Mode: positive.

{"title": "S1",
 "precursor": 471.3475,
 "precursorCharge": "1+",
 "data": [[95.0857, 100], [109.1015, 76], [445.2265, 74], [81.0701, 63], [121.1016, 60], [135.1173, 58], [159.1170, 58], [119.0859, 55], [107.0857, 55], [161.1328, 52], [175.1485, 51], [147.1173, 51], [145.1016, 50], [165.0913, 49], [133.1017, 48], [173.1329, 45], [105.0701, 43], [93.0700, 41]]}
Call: Small ions: 173.1329 C13H17+, 161.1328 C12H17+, 159.1170 C12H15+, 147.1173 C11H15+, 145.1016 C11H13+, 135.1173 C10H15+, 133.1017 C10H13+, 121.1016 C9H13+, 119.0859 C9H11+, 109.1015 C8H13+, 107.0857 C8H11+, 105.0701 C8H9+, 95.0857 C7H11+, 93.0700 C7H9+, 81.0701 C6H9+. Observed at 287 s.

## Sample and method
Sample origin: Mus musculus
Acquired on: Q-Exactive
Preparation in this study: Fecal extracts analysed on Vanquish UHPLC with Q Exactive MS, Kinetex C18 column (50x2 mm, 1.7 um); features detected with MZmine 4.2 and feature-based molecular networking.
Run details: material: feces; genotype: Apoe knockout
Study: ApoEKO IHC mousegut
